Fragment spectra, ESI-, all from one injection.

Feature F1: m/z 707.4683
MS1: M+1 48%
mass=707.471;height=3738 precursor
mass=279.234;height=10000 C18H31O2-
mass=277.215;height=6494
C40H68O8P-; most likely C40H69O8P as [M-H]-. No structure assigned. Estimated probability 0.99. RT = 8.7 min Collision energy 30.
Chance of each structure for C40H69O8P [M-H]-: CCCCCC=CCC=CCC=CCCCCC(=O)OCC(COP(=O)(O)OC)OC(=O)CCCCCCCC=CCC=CCCCCC (in silico) (0.16) | none of these (0.84)

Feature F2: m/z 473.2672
mass=305.249;height=10000 C20H33O2- (C2H10NaO5P lost)
mass=167.012;height=1874
C22H43NaO7P-; most likely C22H45O7P as [M+Na-2H]-. No structure assigned. Another ion of the same compound would help confirm this. Estimated probability 0.71. RT = 8.5 min Collision energy 30.

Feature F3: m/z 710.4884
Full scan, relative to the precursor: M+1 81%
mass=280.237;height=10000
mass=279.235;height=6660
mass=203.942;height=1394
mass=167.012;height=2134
The ion is C40H70O8P-. The selected precursor is its M+1 isotope peak. RT = 8.7 min Collision energy 30.

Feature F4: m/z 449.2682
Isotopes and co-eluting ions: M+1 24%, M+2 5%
mass=281.349;height=145
mass=281.249;height=10000 C18H33O2- (C4H9O5P lost)
mass=185.022;height=168
Tentatively CCCCCCCCC=CCCCCCCCC(=O)OCC(O)COP(=O)(O)OC or a related isomer (C22H43O7P, [M-H]-). Likely class: Glycerophospholipids. Estimated probability 0.51. RT = 8.7 min Collision energy 30.
Chance of each structure for C22H43O7P [M-H]-: CCCCCCCCC=CCCCCCCCC(=O)OCC(O)COP(=O)(O)OC (0.34) | CCCCCCCCC=CCCCCCCCC(=O)OC(CO)COP(=O)(O)OC (0.19) | (2-methoxy-3-phosphonooxypropyl) (Z)-octadec-9-enoate, CCCCCCCCC=CCCCCCCCC(=O)OCC(COP(=O)(O)O)OC (0.04) | none of these (0.43)

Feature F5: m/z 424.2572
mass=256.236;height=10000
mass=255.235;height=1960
Tentative composition C20H40O7P-. The selected precursor is its M+1 isotope peak. RT = 8.8 min Collision energy 30.

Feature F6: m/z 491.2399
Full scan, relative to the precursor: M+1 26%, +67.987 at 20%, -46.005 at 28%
mass=423.248;height=471
mass=255.233;height=10000 C16H31O2-
mass=167.011;height=683
Tentative composition C21H41NaO9P-. Another ion of the same compound would help confirm this. Estimated probability 0.68. RT = 8.6 min Collision energy 30.

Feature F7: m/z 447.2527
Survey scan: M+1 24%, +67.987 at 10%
mass=279.854;height=192
mass=279.234;height=10000 C18H31O2- (C4H9O5P lost)
mass=167.012;height=294
C22H40O7P-; most likely C22H41O7P as [M-H]-. No structure assigned. Likely class: Glycerophospholipids. Estimated probability 0.81. RT = 8.6 min Collision energy 30.
Chance of each structure for C22H41O7P [M-H]-: CCCCCC=CCC=CCCCCCCCC(=O)OCC(O)COP(=O)(O)OC (0.49) | none of these (0.51)

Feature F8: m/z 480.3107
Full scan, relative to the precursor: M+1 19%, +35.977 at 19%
mass=480.310;height=10000 precursor
mass=171.007;height=5732 C3H8O6P-
mass=152.995;height=4202 C3H6O5P-
Tentatively GP-NAE 18:0, CCCCCCCCCCCCCCCCCC(=O)NCCOP(=O)(O)OCC(O)CO or a related isomer (C23H48NO7P, [M-H]-). Estimated probability 0.51. RT = 8.8 min Collision energy 30.
Chance of each structure for C23H48NO7P [M-H]-: GP-NAE 18:0, CCCCCCCCCCCCCCCCCC(=O)NCCOP(=O)(O)OCC(O)CO (0.48) | CCCCCCCCCCCCCCCCCC(=O)C(CN)OP(=O)(O)OCC(O)CO (0.05) | none of these (0.47)

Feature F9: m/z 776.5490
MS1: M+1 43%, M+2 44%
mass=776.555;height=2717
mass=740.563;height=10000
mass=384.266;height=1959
Tentative composition C42H79ClNO9-. Another ion of the same compound would help confirm this. RT = 8.7 min Collision energy 30.

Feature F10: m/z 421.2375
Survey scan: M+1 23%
mass=185.022;height=10000 C4H10O6P-
mass=110.985;height=4695 CH4O4P-
C20H38O7P-; most likely C20H39O7P as [M-H]-. No structure assigned. Likely class: Glycerophospholipids. Estimated probability 0.83. RT = 8.8 min Collision energy 30.
Chance of each structure for C20H39O7P [M-H]-: CCCCCCC=CCCCCCCCC(=O)OCC(O)COP(=O)(O)OC (in silico) (0.14) | none of these (0.86)

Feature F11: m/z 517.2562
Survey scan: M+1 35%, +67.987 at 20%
mass=281.356;height=281
mass=281.337;height=202
mass=281.249;height=10000 C18H33O2-
mass=185.021;height=155
C23H43NaO9P-; most likely C22H43O7P as [M-H+HCOONa]-. No structure assigned. Likely class: Glycerophospholipids. Another ion of the same compound would help confirm this. Estimated probability 0.93. RT = 8.7 min Collision energy 30.

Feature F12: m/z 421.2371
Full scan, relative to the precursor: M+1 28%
mass=326.327;height=946
mass=185.022;height=10000 C4H10O6P-
mass=110.985;height=4756 CH4O4P-
C20H38O7P-; most likely C20H39O7P as [M-H]-. No structure assigned. Estimated probability 0.83. RT = 8.6 min Collision energy 30.
Chance of each structure for C20H39O7P [M-H]-: CCCCCCC=CCCCCCCCC(=O)OCC(O)COP(=O)(O)OC (in silico) (0.14) | none of these (0.86)

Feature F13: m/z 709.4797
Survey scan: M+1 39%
mass=447.258;height=477
mass=281.245;height=695
mass=279.233;height=10000 C18H31O2-
C40H70O8P-; most likely C40H71O8P as [M-H]-. No structure assigned. Likely class: Glycerophospholipids. Estimated probability 0.99. RT = 8.7 min Collision energy 30.
Chance of each structure for C40H71O8P [M-H]-: CCC=CCC=CCC=CCCCCCCCC(=O)OC(COC(=O)CCCCCCCC=CCCCCCCCC)COP(=O)(O)OC (0.25) | CCC=CCC=CCC=CCCCCCCCCCC(=O)OC(COC(=O)CCCCCCCC=CCCCCCC)COP(=O)(O)OC (0.07) | CCCCC=CCC=CCCCCCCCC(=O)OCC(COP(=O)(O)OCC)OC(=O)CCCCCCCC=CCC=CCCCCC (0.06) | CCCC=CCC=CCCCCCCCC(=O)OCC(COP(=O)(O)OCCC)OC(=O)CCCCCCCC=CCC=CCCCCC (0.04) | none of these (0.58)

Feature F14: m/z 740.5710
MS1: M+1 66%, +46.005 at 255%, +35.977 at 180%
mass=740.564;height=8706 precursor
mass=560.503;height=10000 C36H66NO3- (C6H12O6 lost)
mass=119.034;height=3369 C4H7O4-
C42H78NO9-; most likely C42H79NO9 as [M-H]-. No structure assigned. Likely class: Sphingolipids. A better scan would help confirm this. Estimated probability 0.92. RT = 8.6 min Collision energy 30.

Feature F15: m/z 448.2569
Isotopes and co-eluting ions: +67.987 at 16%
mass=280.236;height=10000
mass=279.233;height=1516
Tentative composition C22H40O7P-. The selected precursor is its M+1 isotope peak. RT = 8.6 min Collision energy 30.

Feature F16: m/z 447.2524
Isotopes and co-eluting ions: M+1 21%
mass=282.837;height=202
mass=280.083;height=323
mass=279.233;height=10000 C18H31O2- (C4H9O5P lost)
mass=167.010;height=516
Tentative composition C22H40O7P-. Likely class: Glycerophospholipids. Estimated probability 0.81. RT = 8.8 min Collision energy 30.
Chance of each structure for C22H41O7P [M-H]-: CCCCCC=CCC=CCCCCCCCC(=O)OCC(O)COP(=O)(O)OC (0.41) | none of these (0.59)

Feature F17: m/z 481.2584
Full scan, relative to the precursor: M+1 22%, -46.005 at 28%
mass=255.232;height=10000 C16H31O2-
mass=245.045;height=6484
mass=152.996;height=5112 C3H6O5P-
The ion is C22H42O9P-. Likely class: Glycerophospholipids. Estimated probability 1.00. RT = 8.6 min Collision energy 30.

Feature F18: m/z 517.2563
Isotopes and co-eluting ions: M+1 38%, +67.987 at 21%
mass=281.249;height=10000 C18H33O2-
mass=185.020;height=412
mass=159.084;height=2269
C23H43NaO9P-; most likely C22H43O7P as [M-H+HCOONa]-. No structure assigned. Likely class: Glycerophospholipids. Another ion of the same compound would help confirm this. Estimated probability 0.93. RT = 8.5 min Collision energy 30.

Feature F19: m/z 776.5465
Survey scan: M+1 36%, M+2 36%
mass=776.546;height=2444 precursor
mass=740.570;height=10000 C42H78NO9- (HCl lost)
mass=578.521;height=1465
mass=560.511;height=1544
Likely the lipid HexCer 36:2;O3 (C42H79NO9, [M+Cl]-). Estimated probability 0.84. RT = 8.6 min Collision energy 30.

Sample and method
Organism: Ipomoea batatas
Acquired on: Shimadzu LCMS-9030
Method: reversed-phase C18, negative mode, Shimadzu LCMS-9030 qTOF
Strain: Blesbok
Material: leaves
Extract: 80% methanol
Run details: number: 1
Data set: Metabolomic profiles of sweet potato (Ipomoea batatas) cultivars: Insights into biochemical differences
